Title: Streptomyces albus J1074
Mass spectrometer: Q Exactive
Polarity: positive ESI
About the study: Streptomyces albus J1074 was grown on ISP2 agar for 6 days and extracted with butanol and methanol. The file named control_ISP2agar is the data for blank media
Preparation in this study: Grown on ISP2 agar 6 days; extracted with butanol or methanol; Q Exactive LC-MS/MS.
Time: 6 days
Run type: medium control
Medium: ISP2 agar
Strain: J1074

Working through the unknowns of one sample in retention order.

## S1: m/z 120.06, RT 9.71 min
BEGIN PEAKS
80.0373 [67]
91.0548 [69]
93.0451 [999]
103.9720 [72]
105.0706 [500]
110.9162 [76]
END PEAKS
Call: No confident match or formula.

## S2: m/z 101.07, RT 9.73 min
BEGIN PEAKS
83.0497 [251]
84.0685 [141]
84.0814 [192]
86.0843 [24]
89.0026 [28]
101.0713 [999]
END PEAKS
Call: Unknown.

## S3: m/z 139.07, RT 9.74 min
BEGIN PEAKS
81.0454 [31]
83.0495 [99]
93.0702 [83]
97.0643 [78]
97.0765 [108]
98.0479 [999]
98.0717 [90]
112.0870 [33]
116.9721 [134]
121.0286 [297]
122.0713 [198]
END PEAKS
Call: No confident match or formula.

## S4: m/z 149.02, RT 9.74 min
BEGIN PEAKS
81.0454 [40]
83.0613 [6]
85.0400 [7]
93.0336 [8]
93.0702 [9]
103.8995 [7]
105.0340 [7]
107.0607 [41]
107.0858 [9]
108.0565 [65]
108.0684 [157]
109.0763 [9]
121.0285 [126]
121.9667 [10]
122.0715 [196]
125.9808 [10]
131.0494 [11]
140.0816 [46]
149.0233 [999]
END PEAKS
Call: Not annotated.

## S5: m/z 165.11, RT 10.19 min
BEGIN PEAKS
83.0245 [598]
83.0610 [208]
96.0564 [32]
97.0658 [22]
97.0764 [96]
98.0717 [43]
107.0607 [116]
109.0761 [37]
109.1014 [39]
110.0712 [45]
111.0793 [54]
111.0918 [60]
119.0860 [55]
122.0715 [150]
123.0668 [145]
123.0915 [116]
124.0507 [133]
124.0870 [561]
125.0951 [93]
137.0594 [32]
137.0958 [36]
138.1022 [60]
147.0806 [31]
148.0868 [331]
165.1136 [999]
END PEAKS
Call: Fragments with one fitting formula: 111.0918 C6H11N2+, 97.0764 C5H9N2+, 83.0610 C4H7N2+.

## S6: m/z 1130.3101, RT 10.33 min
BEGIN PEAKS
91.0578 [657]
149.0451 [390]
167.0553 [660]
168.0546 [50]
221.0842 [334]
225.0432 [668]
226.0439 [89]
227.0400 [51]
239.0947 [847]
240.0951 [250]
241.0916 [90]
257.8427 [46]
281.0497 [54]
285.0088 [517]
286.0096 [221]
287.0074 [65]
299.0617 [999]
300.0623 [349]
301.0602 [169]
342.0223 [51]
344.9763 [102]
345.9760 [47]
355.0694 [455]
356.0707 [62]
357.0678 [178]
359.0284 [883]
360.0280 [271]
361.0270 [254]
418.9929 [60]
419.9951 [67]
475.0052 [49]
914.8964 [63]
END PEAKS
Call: Likely siloxane background ion.

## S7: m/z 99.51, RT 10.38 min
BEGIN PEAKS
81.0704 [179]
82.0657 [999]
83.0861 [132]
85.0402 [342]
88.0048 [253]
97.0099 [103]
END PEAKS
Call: Unassigned.

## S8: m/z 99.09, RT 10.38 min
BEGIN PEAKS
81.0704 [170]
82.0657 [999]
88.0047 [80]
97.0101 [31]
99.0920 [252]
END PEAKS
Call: No confident match or formula.

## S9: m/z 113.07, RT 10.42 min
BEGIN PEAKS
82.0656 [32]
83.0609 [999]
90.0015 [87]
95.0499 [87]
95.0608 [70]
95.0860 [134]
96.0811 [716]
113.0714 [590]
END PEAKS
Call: Fragments with one fitting formula: 95.0608 C5H7N2+, 83.0609 C4H7N2+.

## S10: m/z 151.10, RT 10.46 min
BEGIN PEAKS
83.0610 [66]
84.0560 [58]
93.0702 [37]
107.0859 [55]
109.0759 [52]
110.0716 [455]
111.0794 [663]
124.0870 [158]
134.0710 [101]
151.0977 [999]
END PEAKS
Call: Fragments with one fitting formula: 107.0859 C8H11+, 93.0702 C7H9+, 83.0610 C4H7N2+.

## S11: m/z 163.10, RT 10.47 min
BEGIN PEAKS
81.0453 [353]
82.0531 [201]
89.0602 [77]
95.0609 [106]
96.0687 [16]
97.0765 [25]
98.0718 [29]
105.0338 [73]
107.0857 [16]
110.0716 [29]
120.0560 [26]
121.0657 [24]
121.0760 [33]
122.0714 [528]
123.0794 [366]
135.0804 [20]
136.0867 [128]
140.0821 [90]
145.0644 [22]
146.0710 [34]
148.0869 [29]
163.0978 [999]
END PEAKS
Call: Fragments with one fitting formula: 95.0609 C5H7N2+, 81.0453 C4H5N2+.

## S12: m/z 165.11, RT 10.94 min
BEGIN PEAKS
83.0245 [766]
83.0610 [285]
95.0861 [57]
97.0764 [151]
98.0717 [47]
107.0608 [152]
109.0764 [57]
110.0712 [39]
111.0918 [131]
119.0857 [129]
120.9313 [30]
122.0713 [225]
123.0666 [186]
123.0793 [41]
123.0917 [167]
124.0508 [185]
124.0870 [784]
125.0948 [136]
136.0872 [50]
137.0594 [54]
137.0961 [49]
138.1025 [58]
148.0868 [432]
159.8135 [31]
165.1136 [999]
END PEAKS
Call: Fragments with one fitting formula: 111.0918 C6H11N2+, 97.0764 C5H9N2+, 83.0610 C4H7N2+.

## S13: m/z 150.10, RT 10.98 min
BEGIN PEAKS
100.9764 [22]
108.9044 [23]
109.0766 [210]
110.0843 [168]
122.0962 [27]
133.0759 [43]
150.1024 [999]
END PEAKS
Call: Unknown.

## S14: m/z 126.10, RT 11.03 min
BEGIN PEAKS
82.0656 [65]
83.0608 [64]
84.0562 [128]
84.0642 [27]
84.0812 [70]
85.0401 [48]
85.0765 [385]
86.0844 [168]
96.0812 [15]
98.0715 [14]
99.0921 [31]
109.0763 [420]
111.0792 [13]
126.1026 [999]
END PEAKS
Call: Unknown.

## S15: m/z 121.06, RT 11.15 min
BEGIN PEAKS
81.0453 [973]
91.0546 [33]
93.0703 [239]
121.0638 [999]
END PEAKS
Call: Unassigned.
